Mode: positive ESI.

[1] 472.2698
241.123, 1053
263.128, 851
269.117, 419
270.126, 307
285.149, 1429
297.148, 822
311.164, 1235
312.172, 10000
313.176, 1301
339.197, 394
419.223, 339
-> Likely formula C27H34O6 ([M+NH4]+, ion C27H38NO6+). Confidence 0.88. tR 5.4 min.
Assigned peaks: 241.123: C16H17O2+; 263.128: C15H19O4+; 269.117: C17H17O3+; 285.149: C18H21O3+; 297.148: C19H21O3+; 311.164: C20H23O3+; 312.172: C20H24O3+•

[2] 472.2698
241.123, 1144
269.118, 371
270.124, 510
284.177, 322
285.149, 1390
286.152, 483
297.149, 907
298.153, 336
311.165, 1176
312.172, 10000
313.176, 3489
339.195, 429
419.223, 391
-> Likely formula C27H34O6 ([M+NH4]+, ion C27H38NO6+). Confidence 0.88. tR 5.4 min.
Assigned peaks: 241.123: C16H17O2+; 285.149: C18H21O3+; 297.149: C19H21O3+; 311.165: C20H23O3+; 312.172: C20H24O3+•

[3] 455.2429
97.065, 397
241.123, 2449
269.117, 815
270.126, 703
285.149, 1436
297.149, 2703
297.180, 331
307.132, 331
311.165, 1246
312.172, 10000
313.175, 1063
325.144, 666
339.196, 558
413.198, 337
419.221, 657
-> Ion formula probably C27H35O6+. Confidence 0.55. tR 5.4 min.
Assigned peaks: 241.123: C16H17O2+; 269.117: C17H17O3+; 285.149: C18H21O3+; 297.149: C19H21O3+; 311.165: C20H23O3+; 312.172: C20H24O3+•; 325.144: C20H21O4+; 339.196: C22H27O3+

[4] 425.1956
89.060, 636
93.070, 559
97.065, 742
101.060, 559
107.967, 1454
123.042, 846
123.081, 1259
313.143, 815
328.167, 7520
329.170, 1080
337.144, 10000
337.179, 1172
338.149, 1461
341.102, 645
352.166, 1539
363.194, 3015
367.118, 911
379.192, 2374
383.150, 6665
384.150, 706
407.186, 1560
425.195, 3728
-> Candidate ion formulas, none certain: C17H33N2O8S+ (79% of fragment height). Mass differences fit H2O to 407.186, C3H6 to 383.150, CH2O2 to 379.192. Fragments with one fitting formula: 101.060 C5H9O2+, 97.065 C6H9O+, 93.070 C7H9+, 89.060 C4H9O2+. tR 5.4 min.

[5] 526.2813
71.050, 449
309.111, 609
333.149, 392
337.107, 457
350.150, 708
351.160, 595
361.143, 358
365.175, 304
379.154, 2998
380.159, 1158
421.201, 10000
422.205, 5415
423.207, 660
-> Ion formula probably C30H40NO7+. Another ion of the same compound would help confirm this. Confidence 0.81. tR 5.4 min.
Assigned peaks: 71.050: C4H7O+; 337.107: C20H17O5+; 351.160: C22H23O4+; 379.154: C23H23O5+; 421.201: C26H29O5+

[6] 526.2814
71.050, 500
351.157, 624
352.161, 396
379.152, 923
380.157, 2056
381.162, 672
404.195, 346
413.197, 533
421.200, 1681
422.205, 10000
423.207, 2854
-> Ion formula probably C30H40NO7+. Another ion of the same compound would help confirm this. tR 5.4 min.

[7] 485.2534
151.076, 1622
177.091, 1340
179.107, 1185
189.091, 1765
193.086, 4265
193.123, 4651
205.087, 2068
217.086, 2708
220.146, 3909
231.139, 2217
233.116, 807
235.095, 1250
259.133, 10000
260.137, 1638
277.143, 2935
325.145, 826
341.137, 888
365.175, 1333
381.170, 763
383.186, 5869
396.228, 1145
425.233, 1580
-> Likely formula C28H36O7 ([M+H]+, ion C28H37O7+). Confidence 0.87. tR 5.4 min.
Ranked candidates for C28H36O7 [M+H]+: CCCc1c(OCCCOc2ccc(C(C)=O)c(OC)c2CCC)ccc2c1OC(C(=O)O)CC2: 0.39; other: 0.61
Assigned peaks: 151.076: C9H11O2+; 177.091: C11H13O2+; 179.107: C11H15O2+; 189.091: C12H13O2+; 193.086: C11H13O3+; 193.123: C12H17O2+; 205.087: C12H13O3+; 217.086: C13H13O3+; 220.146: C14H20O2+•; 231.139: C15H19O2+; 259.133: C16H19O3+; 277.143: C16H21O4+; 365.175: C23H25O4+; 381.170: C23H25O5+; 383.186: C23H27O5+; 425.233: C26H33O5+ (C2H4O2 lost)

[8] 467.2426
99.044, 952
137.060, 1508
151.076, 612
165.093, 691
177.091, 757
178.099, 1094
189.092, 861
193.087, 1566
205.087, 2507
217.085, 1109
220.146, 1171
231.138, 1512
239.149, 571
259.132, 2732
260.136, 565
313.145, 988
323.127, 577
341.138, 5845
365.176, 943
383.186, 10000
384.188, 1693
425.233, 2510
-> Likely formula C28H34O6 ([M+H]+, ion C28H35O6+). Confidence 0.86. tR 5.4 min.
Assigned peaks: 99.044: C5H7O2+; 137.060: C8H9O2+; 151.076: C9H11O2+; 177.091: C11H13O2+; 178.099: C11H14O2+•; 189.092: C12H13O2+; 193.087: C11H13O3+; 205.087: C12H13O3+; 217.085: C13H13O3+; 220.146: C14H20O2+•; 231.138: C15H19O2+; 313.145: C19H21O4+; 365.176: C23H25O4+; 383.186: C23H27O5+ (C5H8O lost); 425.233: C26H33O5+ (C2H2O lost)

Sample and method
Sample origin: Homo sapiens
Instrument: Q Exactive
Method: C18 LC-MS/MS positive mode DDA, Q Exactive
Material: tooth crown (enamel and dentin)
Treatment: peroxymonosulfate bleaching
Data set: phase 3 300 human teeth samples
Tags: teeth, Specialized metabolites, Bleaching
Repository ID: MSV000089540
